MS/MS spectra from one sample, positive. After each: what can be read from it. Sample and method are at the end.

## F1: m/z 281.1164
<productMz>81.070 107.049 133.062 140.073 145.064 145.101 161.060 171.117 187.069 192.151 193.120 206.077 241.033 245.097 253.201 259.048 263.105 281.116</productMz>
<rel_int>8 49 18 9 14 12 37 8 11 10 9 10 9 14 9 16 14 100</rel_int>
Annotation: Precursor loses H2O to 263.105. Fragments: 263.105 C18H15O2+, 145.101 C11H13+, 145.064 C10H9O+, 107.049 C7H7O+, 81.070 C6H9+. The ion is C18H17O3+. tR 2.9 min.

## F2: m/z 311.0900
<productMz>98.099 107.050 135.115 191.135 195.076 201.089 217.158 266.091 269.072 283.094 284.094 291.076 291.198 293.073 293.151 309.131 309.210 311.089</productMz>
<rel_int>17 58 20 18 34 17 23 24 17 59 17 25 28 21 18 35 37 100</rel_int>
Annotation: Precursor loses CO to 283.094. Tentative composition C18H15O5+. Much of the strong signal is not assigned to this ion. tR 2.8 min.

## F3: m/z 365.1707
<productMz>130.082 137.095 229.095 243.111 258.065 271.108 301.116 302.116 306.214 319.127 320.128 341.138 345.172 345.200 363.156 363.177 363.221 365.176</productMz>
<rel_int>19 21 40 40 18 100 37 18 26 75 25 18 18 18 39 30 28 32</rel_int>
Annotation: Precursor loses C2H6O to 319.127. tR 2.6 min.

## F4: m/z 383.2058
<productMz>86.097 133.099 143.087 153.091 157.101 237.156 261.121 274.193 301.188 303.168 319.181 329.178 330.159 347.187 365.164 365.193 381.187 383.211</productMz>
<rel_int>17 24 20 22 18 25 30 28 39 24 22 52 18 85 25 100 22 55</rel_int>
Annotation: Precursor loses H2O to 365.193. By mass alone: 157.101 C12H13+, 86.097 C5H12N+. tR 2.7 min.

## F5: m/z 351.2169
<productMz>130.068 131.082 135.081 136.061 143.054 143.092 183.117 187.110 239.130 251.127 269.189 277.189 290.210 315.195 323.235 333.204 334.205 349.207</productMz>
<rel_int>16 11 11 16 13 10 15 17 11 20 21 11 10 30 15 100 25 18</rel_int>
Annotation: Precursor loses 2 H2O to 315.195. Likely formula C20H30O5 ([M+H]+, ion C20H31O5+). tR 3.0 min.

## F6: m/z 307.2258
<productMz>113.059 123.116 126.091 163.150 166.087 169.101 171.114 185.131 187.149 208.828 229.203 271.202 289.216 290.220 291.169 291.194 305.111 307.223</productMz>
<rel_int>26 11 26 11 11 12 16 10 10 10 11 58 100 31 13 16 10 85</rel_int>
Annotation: Likely formula C19H30O3 ([M+H]+, ion C19H31O3+). tR 2.9 min.

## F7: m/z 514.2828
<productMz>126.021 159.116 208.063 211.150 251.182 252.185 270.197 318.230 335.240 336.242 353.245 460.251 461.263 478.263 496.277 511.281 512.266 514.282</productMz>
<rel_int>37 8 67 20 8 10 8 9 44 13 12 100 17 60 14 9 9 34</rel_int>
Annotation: Precursor loses 2 H2O to 478.263, 3 H2O to 460.251. Main product ions: 460.251 C26H38NO4S+, 208.063 C7H14NO4S+. Likely formula C26H43NO7S ([M+H]+, ion C26H44NO7S+). tR 2.8 min.
Structure candidates for C26H43NO7S [M+H]+, most likely first: 7-oxo-taurodeoxycholate, CC(CCC(=O)NCCS(=O)(=O)O)C1CCC2C3C(=O)CC4CC(O)CCC4(C)C3CC(O)C12C, p=0.26 | CC(CCC(=O)NCCS(=O)(=O)O)C1C(O)CC2C3C(O)CC4CC(=O)CCC4(C)C3CCC21C (in silico), p=0.12 | something else, p=0.62

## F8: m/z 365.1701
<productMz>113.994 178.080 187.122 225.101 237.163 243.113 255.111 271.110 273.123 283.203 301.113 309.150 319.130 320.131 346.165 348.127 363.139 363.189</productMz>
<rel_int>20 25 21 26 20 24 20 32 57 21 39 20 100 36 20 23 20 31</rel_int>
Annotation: Fragment formulas: 273.123 C15H17N2O3+, 255.111 C15H15N2O2+, 243.113 C14H15N2O2+, 187.122 C12H15N2+. Tentative composition C18H25N2O6+. tR 2.6 min.

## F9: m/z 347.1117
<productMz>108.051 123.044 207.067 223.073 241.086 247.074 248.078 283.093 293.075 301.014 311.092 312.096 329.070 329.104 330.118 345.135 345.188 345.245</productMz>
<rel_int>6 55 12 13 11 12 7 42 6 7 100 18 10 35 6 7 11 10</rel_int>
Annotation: Likely formula C18H18O7 ([M+H]+, ion C18H19O7+). tR 2.8 min.

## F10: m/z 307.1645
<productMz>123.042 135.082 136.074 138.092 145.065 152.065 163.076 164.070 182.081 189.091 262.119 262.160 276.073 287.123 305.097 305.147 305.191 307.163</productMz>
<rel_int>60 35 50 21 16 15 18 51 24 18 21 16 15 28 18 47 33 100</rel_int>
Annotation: Main product ions: 164.070 C9H10NO2+, 123.042 C7H7O2+. Tentative composition C16H23N2O4+. tR 2.6 min.

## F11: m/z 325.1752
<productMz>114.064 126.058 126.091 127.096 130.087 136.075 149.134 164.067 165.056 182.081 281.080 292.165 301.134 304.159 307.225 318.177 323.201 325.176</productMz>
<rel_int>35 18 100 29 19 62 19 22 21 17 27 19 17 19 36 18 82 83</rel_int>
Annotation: Tentative composition C16H25N2O5+. Another ion of the same compound would help confirm this. tR 2.5 min.

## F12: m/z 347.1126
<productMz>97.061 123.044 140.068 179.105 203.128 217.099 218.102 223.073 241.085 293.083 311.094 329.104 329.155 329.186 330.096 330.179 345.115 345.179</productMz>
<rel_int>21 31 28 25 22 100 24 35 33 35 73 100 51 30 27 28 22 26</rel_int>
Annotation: The ion is C18H19O7+. This scan alone may not settle the call. tR 2.8 min.

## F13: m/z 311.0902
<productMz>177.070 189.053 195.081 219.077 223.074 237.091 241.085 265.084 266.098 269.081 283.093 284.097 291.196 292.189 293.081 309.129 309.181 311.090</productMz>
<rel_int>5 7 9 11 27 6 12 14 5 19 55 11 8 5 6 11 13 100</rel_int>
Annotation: Precursor loses CO to 283.093, CH2O2 to 265.084. Peaks explained: 283.093 C17H15O4+, 223.074 C15H11O2+. Likely formula C18H14O5 ([M+H]+, ion C18H15O5+). tR 2.8 min.

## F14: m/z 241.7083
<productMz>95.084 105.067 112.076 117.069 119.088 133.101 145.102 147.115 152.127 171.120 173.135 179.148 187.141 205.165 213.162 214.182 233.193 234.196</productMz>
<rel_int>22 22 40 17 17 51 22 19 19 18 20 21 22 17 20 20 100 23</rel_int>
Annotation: No annotation. tR 3.0 min.

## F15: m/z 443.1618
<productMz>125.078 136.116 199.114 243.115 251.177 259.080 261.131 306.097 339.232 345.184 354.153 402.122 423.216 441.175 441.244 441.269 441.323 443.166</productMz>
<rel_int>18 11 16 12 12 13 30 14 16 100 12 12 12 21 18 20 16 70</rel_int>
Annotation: Precursor loses H3PO4 to 345.184. tR 2.9 min.

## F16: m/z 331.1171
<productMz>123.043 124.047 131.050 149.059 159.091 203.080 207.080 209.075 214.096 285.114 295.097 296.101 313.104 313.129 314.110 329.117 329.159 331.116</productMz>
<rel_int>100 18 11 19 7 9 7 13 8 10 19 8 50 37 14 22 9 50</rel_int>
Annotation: Fragment formulas: 313.104 C18H17O5+, 123.043 C7H7O2+. Likely formula C18H18O6 ([M+H]+, ion C18H19O6+). tR 2.9 min.
Structure candidates for C18H18O6 [M+H]+, most likely first: COc1cc(O)c2c(c1C)OCC(Cc1ccc(O)c(O)c1)C2=O, p=0.07 | 3,4-bis[(3,4-dihydroxyphenyl)methyl]oxolan-2-one, O=C1OCC(Cc2ccc(O)c(O)c2)C1Cc1ccc(O)c(O)c1, p=0.07 | something else, p=0.86

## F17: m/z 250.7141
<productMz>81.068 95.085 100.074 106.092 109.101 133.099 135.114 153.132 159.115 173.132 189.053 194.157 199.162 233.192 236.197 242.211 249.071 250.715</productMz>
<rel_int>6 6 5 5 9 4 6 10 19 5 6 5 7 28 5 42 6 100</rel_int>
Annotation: Unassigned. tR 3.0 min.

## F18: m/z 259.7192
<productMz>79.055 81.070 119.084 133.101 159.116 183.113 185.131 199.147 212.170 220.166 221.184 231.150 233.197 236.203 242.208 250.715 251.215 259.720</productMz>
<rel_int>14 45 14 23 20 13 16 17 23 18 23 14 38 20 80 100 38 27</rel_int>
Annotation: No confident match or formula. tR 3.0 min.

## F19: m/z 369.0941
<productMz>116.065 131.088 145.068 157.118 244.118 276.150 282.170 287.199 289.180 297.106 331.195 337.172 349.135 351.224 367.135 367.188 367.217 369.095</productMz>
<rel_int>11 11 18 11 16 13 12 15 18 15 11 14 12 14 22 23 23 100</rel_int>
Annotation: The ion is C18H18NaO7+. Another ion of the same compound would help confirm this. Much of the strong signal is not assigned to this ion. tR 2.8 min.

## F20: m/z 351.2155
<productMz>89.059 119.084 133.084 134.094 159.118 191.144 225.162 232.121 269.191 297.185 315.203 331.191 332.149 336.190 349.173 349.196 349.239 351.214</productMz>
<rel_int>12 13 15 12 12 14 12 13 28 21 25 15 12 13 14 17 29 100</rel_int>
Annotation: Precursor loses 3 H2O to 297.185. By mass alone: 119.084 C9H11+, 89.059 C4H9O2+. tR 2.9 min.

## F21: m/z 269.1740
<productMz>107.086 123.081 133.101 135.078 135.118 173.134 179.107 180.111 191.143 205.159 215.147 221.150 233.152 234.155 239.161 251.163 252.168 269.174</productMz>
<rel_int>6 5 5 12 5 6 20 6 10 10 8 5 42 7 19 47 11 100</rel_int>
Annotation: Precursor loses H2O to 251.163, 2 H2O to 233.152, CH2O2 + H2O to 205.159. Likely formula C15H24O4 ([M+H]+, ion C15H25O4+). tR 2.5 min.

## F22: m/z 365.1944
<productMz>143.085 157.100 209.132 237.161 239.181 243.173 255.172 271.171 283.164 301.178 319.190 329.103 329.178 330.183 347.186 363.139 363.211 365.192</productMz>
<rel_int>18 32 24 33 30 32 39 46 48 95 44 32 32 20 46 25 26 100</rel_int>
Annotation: Precursor loses CH2O2 to 319.190, CH2O2 + H2O to 301.178. Likely formula C20H28O6 ([M+H]+, ion C20H29O6+). tR 2.8 min.

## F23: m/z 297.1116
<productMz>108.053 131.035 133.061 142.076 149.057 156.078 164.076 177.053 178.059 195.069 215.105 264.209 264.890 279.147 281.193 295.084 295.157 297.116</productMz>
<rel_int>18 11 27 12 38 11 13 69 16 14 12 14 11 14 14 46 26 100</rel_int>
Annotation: The ion at 149.057 would be the monomer if this is a proton-bound dimer. tR 2.8 min.

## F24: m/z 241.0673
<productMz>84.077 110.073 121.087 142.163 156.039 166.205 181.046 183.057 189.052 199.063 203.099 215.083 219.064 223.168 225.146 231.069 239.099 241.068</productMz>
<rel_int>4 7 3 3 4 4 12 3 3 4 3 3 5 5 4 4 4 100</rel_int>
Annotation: Precursor loses C2H4O2 to 181.046. Tentative composition C9H14NaO6+. tR 2.6 min.

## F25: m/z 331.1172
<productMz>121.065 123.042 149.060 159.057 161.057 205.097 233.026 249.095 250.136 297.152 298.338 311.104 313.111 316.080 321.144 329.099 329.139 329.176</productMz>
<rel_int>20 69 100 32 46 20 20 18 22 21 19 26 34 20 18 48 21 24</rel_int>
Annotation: By mass alone: 121.065 C8H9O+. tR 2.5 min.

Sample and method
Species: Mus musculus
Mass spectrometer: Bruker impact HD (Q-TOF)
Preparation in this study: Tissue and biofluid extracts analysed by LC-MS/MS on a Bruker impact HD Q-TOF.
Time: embryonic day 17.5
Treatment: poly(I:C) (maternal immune stimulation)
Material: feces
Project: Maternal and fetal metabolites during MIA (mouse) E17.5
